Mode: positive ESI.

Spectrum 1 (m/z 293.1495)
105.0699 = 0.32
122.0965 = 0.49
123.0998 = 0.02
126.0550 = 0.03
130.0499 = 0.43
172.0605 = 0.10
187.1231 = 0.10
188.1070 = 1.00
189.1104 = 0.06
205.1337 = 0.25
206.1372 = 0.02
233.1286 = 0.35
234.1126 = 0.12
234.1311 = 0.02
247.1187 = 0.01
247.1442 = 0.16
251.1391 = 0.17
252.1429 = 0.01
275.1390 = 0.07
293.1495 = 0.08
Likely 2-acetamido-5-oxo-5-(2-phenylethylamino)pentanoic acid, CC(=O)NC(CCC(=O)NCCc1ccccc1)C(=O)O (C15H20N2O4, [M+H]+). Likely class: Carboxylic acids and derivatives. Estimated probability 0.70. Retention 2.9 min.
Annotated peaks: 293.1495 C15H21N2O4+ precursor | 275.1390 C15H19N2O3+ loss of H2O | 251.1391 C13H19N2O3+ loss of C2H2O | 247.1442 C14H19N2O2+ loss of CH2O2 | 234.1126 C13H16NO3+ (*C(CCC(=O)NCCc1ccccc1)C(=O)O) | 233.1286 C13H17N2O2+ loss of C2H4O2 | 205.1337 C12H17N2O+ loss of C3H4O3 | 188.1070 C12H14NO+ | 187.1231 C12H15N2+ | 172.0605 C7H10NO4+ (*C(=O)CCC(NC(C)=O)C(=O)O) | 130.0499 C5H8NO3+ (*CC(NC(C)=O)C(=O)O) | 122.0965 C8H12N+ (*NCCc1ccccc1) | 105.0699 C8H9+ (*CCc1ccccc1)
Ranked candidates for C15H20N2O4 [M+H]+: 2-acetamido-5-oxo-5-(2-phenylethylamino)pentanoic acid, CC(=O)NC(CCC(=O)NCCc1ccccc1)C(=O)O, p=0.70 | not listed, p=0.30

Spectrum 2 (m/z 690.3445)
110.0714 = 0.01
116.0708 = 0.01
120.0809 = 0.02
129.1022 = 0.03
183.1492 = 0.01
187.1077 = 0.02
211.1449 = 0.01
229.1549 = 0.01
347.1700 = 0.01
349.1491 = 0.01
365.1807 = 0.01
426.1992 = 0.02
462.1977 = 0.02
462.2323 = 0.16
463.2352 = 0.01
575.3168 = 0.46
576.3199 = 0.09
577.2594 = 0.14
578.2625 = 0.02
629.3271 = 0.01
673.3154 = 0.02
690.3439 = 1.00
Ion formula probably C30H49N7NaO10+. Estimated probability 0.58. Retention 2.9 min.
Annotated peaks: 690.3439 C30H49N7NaO10+ precursor | 129.1022 C6H13N2O+

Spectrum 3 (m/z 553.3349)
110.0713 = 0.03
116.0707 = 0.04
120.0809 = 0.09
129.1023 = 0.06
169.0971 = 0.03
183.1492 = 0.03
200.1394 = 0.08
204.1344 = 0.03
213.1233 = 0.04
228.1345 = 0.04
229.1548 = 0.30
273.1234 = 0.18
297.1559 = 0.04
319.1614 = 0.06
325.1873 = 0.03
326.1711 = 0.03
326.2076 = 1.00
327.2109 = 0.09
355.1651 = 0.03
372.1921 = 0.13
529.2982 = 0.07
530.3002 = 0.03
Ion C26H45N6O7+, likely [M+H]+ of C26H44N6O7; structure open. Likely class: Polypeptides. Estimated probability 0.90. Retention 3.0 min.
Annotated peaks: 372.1921 C22H28O5+• | 326.2076 C16H28N3O4+ | 319.1614 C12H23N4O6+ | 297.1559 C13H21N4O4+ | 273.1234 C15H17N2O3+ | 229.1548 C11H21N2O3+ | 200.1394 C9H18N3O2+ | 129.1023 C6H13N2O+
Ranked candidates for C26H44N6O7 [M+H]+: CCC(C)C(NC(=O)C(N)CC(N)=O)C(=O)N1CCCC1C(=O)N1CCCC1C(=O)NC(CC(C)C)C(=O)O, p=0.30 | CCC(C)C(NC(=O)C1CCCN1C(=O)C1CCCN1C(=O)C(NC(=O)C(N)CC(N)=O)C(C)CC)C(=O)O (in silico), p=0.08 | not listed, p=0.62

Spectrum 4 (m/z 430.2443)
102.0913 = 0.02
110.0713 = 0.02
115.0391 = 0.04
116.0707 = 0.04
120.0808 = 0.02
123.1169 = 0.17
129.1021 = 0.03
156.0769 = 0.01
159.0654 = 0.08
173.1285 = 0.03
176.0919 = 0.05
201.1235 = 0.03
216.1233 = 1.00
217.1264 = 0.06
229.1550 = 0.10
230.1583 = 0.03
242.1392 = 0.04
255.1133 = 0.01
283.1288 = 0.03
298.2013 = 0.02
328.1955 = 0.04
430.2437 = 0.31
Likely COC(=O)CCC(=O)OCCN1C(C)(C)CC(OC(=O)CCC(=O)OC)CC1(C)C (C21H35NO8, [M+H]+). Estimated probability 0.75. Retention 3.0 min.
Annotated peaks: 430.2437 C21H36NO8+ precursor | 216.1233 C10H18NO4+ | 176.0919 C7H14NO4+ | 159.0654 C7H11O4+ (*CCOC(=O)CCC(=O)OC) | 123.1169 C9H15+
Ranked candidates for C21H35NO8 [M+H]+: COC(=O)CCC(=O)OCCN1C(C)(C)CC(OC(=O)CCC(=O)OC)CC1(C)C, p=0.75 | not listed, p=0.25

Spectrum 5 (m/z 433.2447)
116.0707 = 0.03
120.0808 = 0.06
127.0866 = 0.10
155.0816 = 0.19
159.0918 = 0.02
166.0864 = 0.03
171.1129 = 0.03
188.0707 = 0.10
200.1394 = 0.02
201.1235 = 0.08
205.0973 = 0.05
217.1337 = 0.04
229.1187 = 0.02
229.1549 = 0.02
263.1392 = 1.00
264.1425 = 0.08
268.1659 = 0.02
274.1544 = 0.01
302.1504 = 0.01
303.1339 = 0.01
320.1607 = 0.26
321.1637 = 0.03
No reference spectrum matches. Ranked ion formulas (unconfirmed): C22H33N4O5+ (score 0.17, explains 97%). Small ions: 155.0816 C7H11N2O2+, 127.0866 C6H11N2O+. Retention 3.0 min.

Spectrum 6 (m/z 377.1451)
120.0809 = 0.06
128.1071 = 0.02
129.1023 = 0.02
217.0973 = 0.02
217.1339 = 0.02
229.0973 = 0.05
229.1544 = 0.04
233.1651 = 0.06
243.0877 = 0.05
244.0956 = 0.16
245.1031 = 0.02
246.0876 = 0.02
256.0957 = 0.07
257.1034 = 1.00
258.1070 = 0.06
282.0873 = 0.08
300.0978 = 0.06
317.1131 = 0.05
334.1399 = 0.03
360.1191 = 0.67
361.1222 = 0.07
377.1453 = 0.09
Likely Riboflavin, Cc1cc2nc3c(=O)[nH]c(=O)nc-3n(CC(O)C(O)C(O)CO)c2cc1C (C17H20N4O6, [M+H]+). Likely class: Pteridines and derivatives. Estimated probability 0.80. Retention 3.0 min.
Annotated peaks: 377.1453 C17H21N4O6+ precursor | 360.1191 C17H18N3O6+ loss of NH3 | 317.1131 C16H17N2O5+ loss of CH4N2O | 300.0978 C15H14N3O4+ loss of C2H7NO2 | 282.0873 C15H12N3O3+ loss of C2H9NO3 | 243.0877 C12H11N4O2+ (*n1c2nc(=O)[nH]c(=O)c-2nc2cc(C)c(C)cc21) | 233.1651 C14H21N2O+ | 229.0973 C13H13N2O2+
Ranked candidates for C17H20N4O6 [M+H]+: Riboflavin, Cc1cc2nc3c(=O)[nH]c(=O)nc-3n(CC(O)C(O)C(O)CO)c2cc1C, p=0.80 | not listed, p=0.20

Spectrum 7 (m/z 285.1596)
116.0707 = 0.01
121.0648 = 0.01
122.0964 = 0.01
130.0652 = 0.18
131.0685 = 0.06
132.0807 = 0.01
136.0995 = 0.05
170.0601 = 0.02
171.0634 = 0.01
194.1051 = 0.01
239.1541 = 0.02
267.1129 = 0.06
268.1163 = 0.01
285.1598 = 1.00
Ion formula probably C17H21N2O2+. This scan alone may not settle the call. Estimated probability 0.72. Retention 3.0 min.
Annotated peaks: 285.1598 C17H21N2O2+ precursor | 239.1541 C16H19N2+ loss of CH2O2 | 170.0601 C11H8NO+ | 136.0995 C8H12N2+• | 132.0807 C9H10N+ | 130.0652 C9H8N+ | 122.0964 C8H12N+ | 121.0648 C8H9O+ | 116.0707 C5H10NO2+
Ranked candidates for C17H20N2O2 [M+H]+: tropicamide, CCN(Cc1ccncc1)C(=O)C(CO)c1ccccc1, p=0.10 | not listed, p=0.90

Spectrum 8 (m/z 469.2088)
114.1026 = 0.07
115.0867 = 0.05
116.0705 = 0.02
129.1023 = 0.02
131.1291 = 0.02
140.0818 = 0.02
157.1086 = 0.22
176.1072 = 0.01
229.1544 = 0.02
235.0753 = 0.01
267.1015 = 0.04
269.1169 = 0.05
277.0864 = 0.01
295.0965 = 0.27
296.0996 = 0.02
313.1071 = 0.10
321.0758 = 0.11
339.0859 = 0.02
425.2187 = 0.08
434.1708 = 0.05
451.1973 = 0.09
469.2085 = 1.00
Ion C24H29N4O6+, likely [M+H]+ of C24H28N4O6; structure open. Estimated probability 0.86. Retention 3.1 min.
Annotated peaks: 469.2085 C24H29N4O6+ precursor | 451.1973 C24H27N4O5+ loss of H2O | 434.1708 C24H24N3O5+ loss of H2O + NH3 | 425.2187 C23H29N4O4+ loss of CO2 | 339.0859 C19H15O6+ | 321.0758 C19H13O5+ | 313.1071 C18H17O5+ | 295.0965 C18H15O4+ | 277.0864 C18H13O3+ | 269.1169 C17H17O3+ | 267.1015 C17H15O3+ | 229.1544 C11H21N2O3+ | 157.1086 C6H13N4O+ | 140.0818 C6H10N3O+ | 131.1291 C5H15N4+ | 129.1023 C6H13N2O+ | 116.0705 C5H10NO2+ | 115.0867 C5H11N2O+ | 114.1026 C5H12N3+

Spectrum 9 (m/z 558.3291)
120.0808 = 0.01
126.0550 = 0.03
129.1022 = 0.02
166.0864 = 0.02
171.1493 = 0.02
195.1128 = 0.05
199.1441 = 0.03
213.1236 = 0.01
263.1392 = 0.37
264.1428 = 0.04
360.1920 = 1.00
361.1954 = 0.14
Likely CC(C)C(N)C(=O)NC(C(=O)N1CCCC1C(=O)N1CCCC1C(=O)NC(Cc1ccccc1)C(=O)O)C(C)C or a close isomer (C29H43N5O6, [M+H]+). Likely class: Polypeptides. Estimated probability 0.78. Retention 3.2 min.
Annotated peaks: 360.1920 C19H26N3O4+ | 263.1392 C14H19N2O3+ | 195.1128 C10H15N2O2+
Ranked candidates for C29H43N5O6 [M+H]+: CC(C)C(N)C(=O)NC(C(=O)N1CCCC1C(=O)N1CCCC1C(=O)NC(Cc1ccccc1)C(=O)O)C(C)C, p=0.78 | not listed, p=0.22

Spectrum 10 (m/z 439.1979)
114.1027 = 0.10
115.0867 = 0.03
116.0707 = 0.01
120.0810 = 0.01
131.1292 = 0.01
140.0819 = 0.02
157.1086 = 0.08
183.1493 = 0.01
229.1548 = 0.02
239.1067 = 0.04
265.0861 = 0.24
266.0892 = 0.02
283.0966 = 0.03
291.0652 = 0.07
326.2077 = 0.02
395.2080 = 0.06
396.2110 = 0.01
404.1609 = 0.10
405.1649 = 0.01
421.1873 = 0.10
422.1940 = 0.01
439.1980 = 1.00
Ion C23H27N4O5+, likely [M+H]+ of C23H26N4O5; structure open. Estimated probability 0.82. Retention 3.2 min.
Annotated peaks: 439.1980 C23H27N4O5+ precursor | 421.1873 C23H25N4O4+ loss of H2O | 404.1609 C23H22N3O4+ loss of H2O + NH3 | 395.2080 C22H27N4O3+ loss of CO2 | 291.0652 C18H11O4+ | 283.0966 C17H15O4+ | 265.0861 C17H13O3+ | 239.1067 C16H15O2+ | 229.1548 C11H21N2O3+ | 183.1493 C10H19N2O+ | 157.1086 C6H13N4O+ | 140.0819 C6H10N3O+ | 131.1292 C5H15N4+ | 115.0867 C5H11N2O+ | 114.1027 C5H12N3+
Ranked candidates for C23H26N4O5 [M+H]+: NC(N)=NCCCCNC(=O)C=Cc1ccc2c(c1)C(C(=O)O)C(c1ccc(O)cc1)O2, p=0.09 | NC(N)=NCCCCNC(=O)C1c2cc(C=CC(=O)O)ccc2OC1c1ccc(O)cc1, p=0.09 | N=C(N)NCCCCNC(=O)C1C(=Cc2ccc(O)cc2)C(=O)OC1c1ccc(O)cc1 (in silico), p=0.03 | not listed, p=0.79

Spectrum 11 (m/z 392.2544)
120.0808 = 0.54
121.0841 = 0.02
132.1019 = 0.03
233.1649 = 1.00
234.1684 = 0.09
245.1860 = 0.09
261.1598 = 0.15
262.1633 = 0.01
[M+H]+ of C21H33N3O4; a weak lead is Phe-Leu-Leu, CC(C)CC(NC(=O)C(CC(C)C)NC(=O)C(N)Cc1ccccc1)C(=O)O or something close to it. Likely class: Polypeptides. Estimated probability 0.53. Retention 3.5 min.
Annotated peaks: 261.1598 C15H21N2O2+ | 245.1860 C12H25N2O3+ | 233.1649 C14H21N2O+
Ranked candidates for C21H33N3O4 [M+H]+: Phe-Leu-Leu, CC(C)CC(NC(=O)C(CC(C)C)NC(=O)C(N)Cc1ccccc1)C(=O)O, p=0.34 | Phe-Leu-Ile, CCC(C)C(NC(=O)C(CC(C)C)NC(=O)C(N)Cc1ccccc1)C(=O)O, p=0.14 | Phe-Ile-Leu, CCC(C)C(NC(=O)C(N)Cc1ccccc1)C(=O)NC(CC(C)C)C(=O)O, p=0.08 | Phe-Ile-Ile, CCC(C)C(NC(=O)C(NC(=O)C(N)Cc1ccccc1)C(C)CC)C(=O)O, p=0.05 | not listed, p=0.39

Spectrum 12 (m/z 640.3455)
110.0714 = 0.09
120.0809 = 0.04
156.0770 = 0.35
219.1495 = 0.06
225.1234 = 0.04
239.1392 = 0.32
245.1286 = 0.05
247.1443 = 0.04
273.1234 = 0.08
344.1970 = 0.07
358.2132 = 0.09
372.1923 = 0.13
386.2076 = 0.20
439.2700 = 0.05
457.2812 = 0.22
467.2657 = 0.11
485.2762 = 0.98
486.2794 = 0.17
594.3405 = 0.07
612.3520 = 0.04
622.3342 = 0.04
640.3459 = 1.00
Ion C32H46N7O7+, likely [M+H]+ of C32H45N7O7; structure open. Estimated probability 0.79. Retention 3.7 min.
Annotated peaks: 640.3459 C32H46N7O7+ precursor | 622.3342 C32H44N7O6+ loss of H2O | 612.3520 C31H46N7O6+ loss of CO | 594.3405 C31H44N7O5+ loss of CH2O2 | 485.2762 C26H37N4O5+ | 467.2657 C26H35N4O4+ | 457.2812 C25H37N4O4+ | 358.2132 C20H28N3O3+ | 344.1970 C19H26N3O3+ | 273.1234 C15H17N2O3+ | 247.1443 C14H19N2O2+ | 245.1286 C14H17N2O2+ | 239.1392 C12H19N2O3+ | 225.1234 C11H17N2O3+ | 219.1495 C13H19N2O+ | 156.0770 C6H10N3O2+ | 110.0714 C5H8N3+

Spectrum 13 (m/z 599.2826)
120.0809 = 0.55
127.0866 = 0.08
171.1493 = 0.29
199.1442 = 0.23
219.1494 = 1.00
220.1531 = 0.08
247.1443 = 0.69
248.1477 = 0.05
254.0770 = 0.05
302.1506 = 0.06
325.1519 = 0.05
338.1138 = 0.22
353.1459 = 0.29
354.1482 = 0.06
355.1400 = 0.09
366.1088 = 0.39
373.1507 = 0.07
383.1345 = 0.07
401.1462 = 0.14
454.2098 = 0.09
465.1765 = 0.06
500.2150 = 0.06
Ion formula probably C29H39N6O8+. Estimated probability 0.57. Retention 3.7 min.
Annotated peaks: 500.2150 C24H30N5O7+ loss of C5H9NO | 465.1765 C24H25N4O6+ | 454.2098 C23H28N5O5+ | 401.1462 C19H21N4O6+ | 383.1345 C19H19N4O5+ | 373.1507 C18H21N4O5+ | 366.1088 C19H16N3O5+ | 353.1459 C15H21N4O6+ | 338.1138 C18H16N3O4+ | 302.1506 C16H20N3O3+ | 254.0770 C10H12N3O5+ | 247.1443 C14H19N2O2+ | 219.1494 C13H19N2O+ | 199.1442 C10H19N2O2+ | 171.1493 C9H19N2O+ | 127.0866 C6H11N2O+

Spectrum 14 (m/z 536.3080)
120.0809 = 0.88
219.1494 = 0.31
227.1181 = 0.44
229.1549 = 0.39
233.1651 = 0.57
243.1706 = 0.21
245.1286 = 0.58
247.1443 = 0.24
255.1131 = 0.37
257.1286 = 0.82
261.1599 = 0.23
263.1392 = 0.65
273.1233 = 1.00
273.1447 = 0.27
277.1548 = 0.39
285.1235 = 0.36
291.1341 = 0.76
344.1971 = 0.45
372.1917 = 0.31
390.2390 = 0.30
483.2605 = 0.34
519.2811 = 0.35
Ion formula probably C26H42N5O7+. Estimated probability 0.78. Retention 3.8 min.
Annotated peaks: 519.2811 C26H39N4O7+ loss of NH3 | 483.2605 C26H35N4O5+ loss of 2 H2O + NH3 | 390.2390 C21H32N3O4+ | 372.1917 C20H26N3O4+ | 344.1971 C19H26N3O3+ | 291.1341 C15H19N2O4+ | 285.1235 C16H17N2O3+ | 277.1548 C15H21N2O3+ | 273.1447 C12H21N2O5+ | 273.1233 C15H17N2O3+ | 263.1392 C14H19N2O3+ | 261.1599 C15H21N2O2+ | 257.1286 C15H17N2O2+ | 255.1131 C15H15N2O2+ | 247.1443 C14H19N2O2+ | 245.1286 C14H17N2O2+ | 243.1706 C12H23N2O3+ | 233.1651 C14H21N2O+ | 229.1549 C11H21N2O3+ | 227.1181 C14H15N2O+ | 219.1494 C13H19N2O+

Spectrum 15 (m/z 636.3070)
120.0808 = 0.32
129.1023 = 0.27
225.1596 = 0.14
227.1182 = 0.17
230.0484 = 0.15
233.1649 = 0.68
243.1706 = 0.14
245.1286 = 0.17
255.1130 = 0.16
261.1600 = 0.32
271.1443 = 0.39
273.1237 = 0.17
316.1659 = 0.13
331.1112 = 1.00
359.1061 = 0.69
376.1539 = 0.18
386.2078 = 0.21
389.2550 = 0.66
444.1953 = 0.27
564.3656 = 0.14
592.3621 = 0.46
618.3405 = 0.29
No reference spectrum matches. Ranked ion formulas (unconfirmed): C38H42N3O6+ (score 0.12, explains 86%). Small ions: 129.1023 C6H13N2O+. Retention 3.9 min.

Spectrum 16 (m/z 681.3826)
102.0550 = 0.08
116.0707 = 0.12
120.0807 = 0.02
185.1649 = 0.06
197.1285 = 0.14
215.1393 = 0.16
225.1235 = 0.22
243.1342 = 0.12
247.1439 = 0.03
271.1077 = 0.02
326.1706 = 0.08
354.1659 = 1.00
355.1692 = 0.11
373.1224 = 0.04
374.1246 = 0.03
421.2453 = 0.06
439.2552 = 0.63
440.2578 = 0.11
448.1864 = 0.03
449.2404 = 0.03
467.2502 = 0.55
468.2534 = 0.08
Ion C32H53N6O10+, likely [M+H]+ of C32H52N6O10; structure open. Estimated probability 0.72. Retention 3.9 min.
Annotated peaks: 467.2502 C22H35N4O7+ | 354.1659 C16H24N3O6+ | 326.1706 C15H24N3O5+ | 225.1235 C11H17N2O3+ | 215.1393 C10H19N2O3+ | 197.1285 C10H17N2O2+ | 185.1649 C10H21N2O+ | 116.0707 C5H10NO2+ | 102.0550 C4H8NO2+

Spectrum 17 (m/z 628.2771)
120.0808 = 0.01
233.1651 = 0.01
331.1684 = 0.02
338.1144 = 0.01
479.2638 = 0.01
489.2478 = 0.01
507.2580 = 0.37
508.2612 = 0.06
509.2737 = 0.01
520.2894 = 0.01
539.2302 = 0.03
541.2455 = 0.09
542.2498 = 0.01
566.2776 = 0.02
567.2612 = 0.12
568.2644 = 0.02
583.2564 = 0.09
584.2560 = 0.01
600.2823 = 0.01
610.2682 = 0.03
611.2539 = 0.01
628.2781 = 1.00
Ion C34H38N5O7+, likely [M+H]+ of C34H37N5O7; structure open. Likely class: Polypeptides. This scan alone may not settle the call. Estimated probability 0.87. Retention 4.0 min.
Annotated peaks: 628.2781 C34H38N5O7+ precursor | 610.2682 C34H36N5O6+ loss of H2O | 583.2564 C33H35N4O6+ loss of CH3NO | 567.2612 C33H35N4O5+ loss of CH3NO2 | 566.2776 C33H36N5O4+ loss of CH2O3 | 541.2455 C31H33N4O5+ loss of C3H5NO2 | 539.2302 C31H31N4O5+ loss of C3H7NO2 | 507.2580 C28H35N4O5+ | 331.1684 C23H23O2+
Ranked candidates for C34H37N5O7 [M+H]+: NC(Cc1ccccc1)C(=O)NC(Cc1c[nH]c2ccccc12)C(=O)NC(Cc1ccccc1)C(=O)NC(CCC(=O)O)C(=O)O (in silico), p=0.15 | not listed, p=0.85

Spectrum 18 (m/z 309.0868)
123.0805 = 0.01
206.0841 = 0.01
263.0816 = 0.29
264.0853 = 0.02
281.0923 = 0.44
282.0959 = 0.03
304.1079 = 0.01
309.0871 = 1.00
Likely Flazin, O=C(O)c1cc2c([nH]c3ccccc32)c(-c2ccc(CO)o2)n1 (C17H12N2O4, [M+H]+). Estimated probability 0.76. Retention 4.0 min.
Annotated peaks: 309.0871 C17H13N2O4+ precursor | 281.0923 C16H13N2O3+ loss of CO | 263.0816 C16H11N2O2+ loss of CH2O2
Ranked candidates for C17H12N2O4 [M+H]+: Flazin, O=C(O)c1cc2c([nH]c3ccccc32)c(-c2ccc(CO)o2)n1, p=0.76 | not listed, p=0.24

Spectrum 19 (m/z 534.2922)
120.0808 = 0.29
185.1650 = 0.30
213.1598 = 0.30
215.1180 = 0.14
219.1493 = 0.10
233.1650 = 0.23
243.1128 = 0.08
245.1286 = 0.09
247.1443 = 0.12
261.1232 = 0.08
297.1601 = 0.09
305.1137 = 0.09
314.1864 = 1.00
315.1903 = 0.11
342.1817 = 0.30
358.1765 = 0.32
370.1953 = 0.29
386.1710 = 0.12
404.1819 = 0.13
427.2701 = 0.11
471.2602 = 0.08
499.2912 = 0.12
Ion C26H40N5O7+, likely [M+H]+ of C26H39N5O7; structure open. This scan alone may not settle the call. Estimated probability 0.71. Retention 4.0 min.
Annotated peaks: 471.2602 C25H35N4O5+ loss of CH5NO2 | 404.1819 C20H26N3O6+ | 386.1710 C20H24N3O5+ | 370.1953 C17H28N3O6+ | 358.1765 C19H24N3O4+ | 342.1817 C19H24N3O3+ | 314.1864 C18H24N3O2+ | 305.1137 C15H17N2O5+ | 297.1601 C18H21N2O2+ | 261.1232 C14H17N2O3+ | 247.1443 C14H19N2O2+ | 245.1286 C14H17N2O2+ | 243.1128 C14H15N2O2+ | 233.1650 C14H21N2O+ | 219.1493 C13H19N2O+ | 215.1180 C13H15N2O+ | 213.1598 C11H21N2O2+ | 185.1650 C10H21N2O+
Ranked candidates for C26H39N5O7 [M+H]+: CC(=O)NCCCCCNC(=O)CCC(=O)N(O)CCCCCNC(=O)C1COC(c2ccccc2O)=N1 (in silico), p=0.10 | not listed, p=0.90

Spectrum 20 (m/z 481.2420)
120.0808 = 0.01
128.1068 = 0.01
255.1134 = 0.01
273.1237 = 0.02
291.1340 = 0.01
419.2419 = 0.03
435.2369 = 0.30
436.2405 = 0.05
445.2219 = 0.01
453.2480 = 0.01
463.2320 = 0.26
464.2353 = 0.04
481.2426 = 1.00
Ion C24H34N4NaO5+, likely [M+Na]+ of C24H34N4O5; structure open. This ion alone may not settle the call. Estimated probability 0.90. Retention 4.1 min.
Annotated peaks: 481.2426 C24H34N4NaO5+ precursor | 463.2320 C24H32N4NaO4+ loss of H2O | 435.2369 C23H32N4NaO3+ loss of CH2O2 | 419.2419 C23H32N4NaO2+ loss of CH2O3

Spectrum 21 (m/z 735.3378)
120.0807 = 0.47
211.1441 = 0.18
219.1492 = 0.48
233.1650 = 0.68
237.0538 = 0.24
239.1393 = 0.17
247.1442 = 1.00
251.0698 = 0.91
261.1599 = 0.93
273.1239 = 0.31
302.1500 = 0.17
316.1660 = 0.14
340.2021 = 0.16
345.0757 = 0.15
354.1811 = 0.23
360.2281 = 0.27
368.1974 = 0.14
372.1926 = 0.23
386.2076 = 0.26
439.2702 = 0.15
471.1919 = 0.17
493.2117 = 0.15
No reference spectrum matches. Formula: undetermined. Retention 4.1 min.

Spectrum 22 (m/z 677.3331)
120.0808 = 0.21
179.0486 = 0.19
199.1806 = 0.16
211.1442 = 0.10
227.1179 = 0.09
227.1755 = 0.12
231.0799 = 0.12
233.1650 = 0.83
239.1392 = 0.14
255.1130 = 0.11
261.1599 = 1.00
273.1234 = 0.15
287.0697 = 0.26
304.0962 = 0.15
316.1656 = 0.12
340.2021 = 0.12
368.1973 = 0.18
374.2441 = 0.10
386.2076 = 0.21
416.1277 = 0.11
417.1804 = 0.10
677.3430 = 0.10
Ion formula probably C32H49N6O8S+. Estimated probability 0.72. Retention 4.3 min.
Annotated peaks: 417.1804 C17H29N4O6S+ | 416.1277 C20H22N3O5S+ | 374.2441 C21H32N3O3+ | 261.1599 C15H21N2O2+ | 239.1392 C12H19N2O3+ | 233.1650 C14H21N2O+ | 227.1755 C12H23N2O2+ | 211.1442 C11H19N2O2+ | 199.1806 C11H23N2O+

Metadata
Sample origin: Streptomyces sp.
Instrument: Q Exactive
Material: culture extract
Extract: methanol
Time: 14 days
Medium: ISP-2 agar
Method: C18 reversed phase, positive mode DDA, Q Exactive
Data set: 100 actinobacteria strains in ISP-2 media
